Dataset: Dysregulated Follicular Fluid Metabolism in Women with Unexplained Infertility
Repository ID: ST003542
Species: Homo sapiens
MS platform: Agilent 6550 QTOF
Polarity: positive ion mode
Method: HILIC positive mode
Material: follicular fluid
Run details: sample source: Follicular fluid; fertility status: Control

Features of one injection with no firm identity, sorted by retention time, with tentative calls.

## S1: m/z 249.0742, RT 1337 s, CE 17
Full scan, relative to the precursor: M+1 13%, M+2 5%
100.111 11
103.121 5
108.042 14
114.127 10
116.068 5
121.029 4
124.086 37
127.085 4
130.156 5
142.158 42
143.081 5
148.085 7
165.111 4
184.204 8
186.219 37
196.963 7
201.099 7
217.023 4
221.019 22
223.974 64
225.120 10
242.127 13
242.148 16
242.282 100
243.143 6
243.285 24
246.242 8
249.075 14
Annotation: Low-mass fragments fit 124.086 C6H10N3+, 100.111 C6H14N+.

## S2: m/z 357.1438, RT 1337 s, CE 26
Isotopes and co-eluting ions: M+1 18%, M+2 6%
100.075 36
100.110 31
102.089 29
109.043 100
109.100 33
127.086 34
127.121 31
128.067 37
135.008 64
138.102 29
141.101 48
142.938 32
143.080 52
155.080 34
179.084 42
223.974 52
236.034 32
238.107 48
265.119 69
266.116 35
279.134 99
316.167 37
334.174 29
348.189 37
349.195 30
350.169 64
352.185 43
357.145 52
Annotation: Low-mass fragments fit 143.080 C6H11N2O2+, 109.100 C8H13+, 100.110 C6H14N+.

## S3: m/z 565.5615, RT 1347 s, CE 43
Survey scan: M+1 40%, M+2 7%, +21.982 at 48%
102.088 2
107.023 2
109.100 3
112.893 7
133.084 4
155.079 2
167.080 3
169.095 3
198.122 3
221.019 2
235.059 12
266.103 6
281.291 12 C18H37N2+
282.276 94 C18H36NO+
283.280 21
284.289 3
309.323 9 C20H41N2+
310.307 100 C20H40NO+
311.310 18
312.312 4
343.129 7
344.134 3
357.143 14
371.158 2
385.174 3
559.513 12
560.515 3
561.396 5
Annotation: Tentatively N-[2-(hexadecanoylamino)ethyl]octadecanamide, CCCCCCCCCCCCCCCCCC(=O)NCCNC(=O)CCCCCCCCCCCCCCC or a related isomer (C36H72N2O2, [M+H]+). Likely class: Fatty Acyls.
Candidates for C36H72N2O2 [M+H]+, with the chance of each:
- N-[2-(hexadecanoylamino)ethyl]octadecanamide, CCCCCCCCCCCCCCCCCC(=O)NCCNC(=O)CCCCCCCCCCCCCCC, p=0.65
- other, p=0.35

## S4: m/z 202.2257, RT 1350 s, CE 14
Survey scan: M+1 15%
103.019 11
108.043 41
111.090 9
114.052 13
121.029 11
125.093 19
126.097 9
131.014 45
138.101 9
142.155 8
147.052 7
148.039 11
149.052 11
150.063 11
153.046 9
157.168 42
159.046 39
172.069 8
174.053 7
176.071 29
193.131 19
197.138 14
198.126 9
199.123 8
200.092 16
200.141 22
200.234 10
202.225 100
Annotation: Mass differences fit C2H7N to 157.168. Low-mass fragments fit 157.168 C9H21N2+.

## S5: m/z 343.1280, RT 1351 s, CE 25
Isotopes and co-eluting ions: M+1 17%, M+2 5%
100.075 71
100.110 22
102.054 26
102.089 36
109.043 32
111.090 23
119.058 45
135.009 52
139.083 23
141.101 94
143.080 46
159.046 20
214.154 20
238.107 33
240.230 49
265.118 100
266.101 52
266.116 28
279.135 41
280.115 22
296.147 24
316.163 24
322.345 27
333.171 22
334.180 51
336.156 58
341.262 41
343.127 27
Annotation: Low-mass fragments fit 143.080 C6H11N2O2+, 102.054 C4H8NO2+.

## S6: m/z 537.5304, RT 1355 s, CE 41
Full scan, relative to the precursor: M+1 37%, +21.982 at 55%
100.074 1
100.112 2
102.090 1
103.093 1
104.996 1
109.100 1
112.894 3
116.107 2
120.069 1
133.085 3
141.101 2
143.077 3
147.064 3
153.124 1
184.167 1
235.058 1
256.260 1
281.291 9 C18H37N2+
282.276 100 C18H36NO+
283.280 17
284.283 3
310.307 1
357.143 6
358.145 2
371.159 4
456.152 1
488.178 1
531.381 3
Annotation: Tentatively N-[2-(hexadecanoylamino)ethyl]hexadecanamide, CCCCCCCCCCCCCCCC(=O)NCCNC(=O)CCCCCCCCCCCCCCC or a related isomer (C34H68N2O2, [M+H]+). Likely class: Fatty Acyls. This scan alone may not settle the call.
Candidates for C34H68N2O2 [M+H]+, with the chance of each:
- N-[2-(hexadecanoylamino)ethyl]hexadecanamide, CCCCCCCCCCCCCCCC(=O)NCCNC(=O)CCCCCCCCCCCCCCC, p=0.61
- 2-hexyl-N-[2-(2-hexyldecanoylamino)ethyl]decanamide, CCCCCCCCC(CCCCCC)C(=O)NCCNC(=O)C(CCCCCC)CCCCCCCC, p=0.03
- other, p=0.36

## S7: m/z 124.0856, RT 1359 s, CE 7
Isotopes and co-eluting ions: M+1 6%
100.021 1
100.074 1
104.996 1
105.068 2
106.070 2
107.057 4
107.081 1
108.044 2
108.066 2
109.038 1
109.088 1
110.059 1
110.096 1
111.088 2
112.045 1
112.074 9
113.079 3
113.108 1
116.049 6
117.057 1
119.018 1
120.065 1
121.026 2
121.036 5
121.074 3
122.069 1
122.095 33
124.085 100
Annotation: Not annotated.

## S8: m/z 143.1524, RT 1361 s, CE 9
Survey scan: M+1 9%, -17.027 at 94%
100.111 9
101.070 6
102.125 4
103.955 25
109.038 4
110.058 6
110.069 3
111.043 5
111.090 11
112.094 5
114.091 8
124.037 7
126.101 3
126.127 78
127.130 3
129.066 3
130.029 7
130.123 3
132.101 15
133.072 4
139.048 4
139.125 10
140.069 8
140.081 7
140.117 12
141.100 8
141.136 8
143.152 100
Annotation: Mass differences fit NH3 to 126.127. Low-mass fragments fit 126.127 C8H16N+, 100.111 C6H14N+.

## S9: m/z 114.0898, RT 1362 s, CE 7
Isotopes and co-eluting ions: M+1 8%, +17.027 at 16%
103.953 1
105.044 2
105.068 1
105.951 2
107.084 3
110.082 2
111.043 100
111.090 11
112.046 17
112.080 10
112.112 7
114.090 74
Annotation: Best ion formula, uncertain: C6H12NO+. May be an in-source fragment. Some main peaks are unassigned, so the spectrum may be mixed.

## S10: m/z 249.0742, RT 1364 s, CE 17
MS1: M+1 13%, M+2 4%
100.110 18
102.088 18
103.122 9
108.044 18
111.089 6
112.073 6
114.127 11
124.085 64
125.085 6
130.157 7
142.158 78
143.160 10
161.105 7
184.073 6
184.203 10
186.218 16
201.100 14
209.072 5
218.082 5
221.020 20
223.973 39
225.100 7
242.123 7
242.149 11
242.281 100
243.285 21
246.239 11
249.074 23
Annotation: Low-mass fragments fit 124.085 C6H10N3+, 108.044 C6H6NO+.

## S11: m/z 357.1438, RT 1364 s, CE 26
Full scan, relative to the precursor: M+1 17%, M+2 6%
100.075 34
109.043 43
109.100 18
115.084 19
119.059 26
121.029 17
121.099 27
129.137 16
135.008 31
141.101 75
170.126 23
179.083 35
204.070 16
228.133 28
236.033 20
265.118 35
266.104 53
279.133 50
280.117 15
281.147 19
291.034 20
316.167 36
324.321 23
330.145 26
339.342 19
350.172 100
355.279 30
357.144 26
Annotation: Low-mass fragments fit 129.137 C7H17N2+, 119.059 C7H7N2+, 109.100 C8H13+, 100.075 C5H10NO+.

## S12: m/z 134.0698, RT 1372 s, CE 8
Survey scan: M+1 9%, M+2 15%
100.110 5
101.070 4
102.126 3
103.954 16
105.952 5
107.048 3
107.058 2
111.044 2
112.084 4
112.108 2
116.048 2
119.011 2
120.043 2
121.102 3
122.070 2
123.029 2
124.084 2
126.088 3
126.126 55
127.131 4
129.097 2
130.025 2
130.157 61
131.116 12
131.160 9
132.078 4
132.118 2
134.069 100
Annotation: Not annotated.

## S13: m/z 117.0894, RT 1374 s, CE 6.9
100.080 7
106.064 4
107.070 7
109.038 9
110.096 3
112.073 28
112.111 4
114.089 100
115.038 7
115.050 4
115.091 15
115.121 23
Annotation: Unknown.

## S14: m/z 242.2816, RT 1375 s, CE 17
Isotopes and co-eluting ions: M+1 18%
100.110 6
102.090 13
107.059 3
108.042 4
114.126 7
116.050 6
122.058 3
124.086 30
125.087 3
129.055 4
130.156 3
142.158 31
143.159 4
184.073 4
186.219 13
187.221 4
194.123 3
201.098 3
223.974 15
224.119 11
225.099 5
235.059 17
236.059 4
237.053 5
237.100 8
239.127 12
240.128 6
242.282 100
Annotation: Best ion formula, uncertain: C16H36N+.

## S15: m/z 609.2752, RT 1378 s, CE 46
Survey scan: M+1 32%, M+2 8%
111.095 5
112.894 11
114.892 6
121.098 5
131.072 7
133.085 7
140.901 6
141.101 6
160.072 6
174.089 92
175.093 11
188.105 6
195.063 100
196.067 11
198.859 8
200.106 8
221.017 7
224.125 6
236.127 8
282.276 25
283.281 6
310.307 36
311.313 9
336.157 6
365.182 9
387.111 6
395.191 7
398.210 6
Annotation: [M+H]+ of C33H40N2O9: Reserpine, COC(=O)C1C2CC3c4[nH]c5cc(OC)ccc5c4CCN3CC2CC(OC(=O)c2cc(OC)c(OC)c(OC)c2)C1OC, or an isomer much like it.
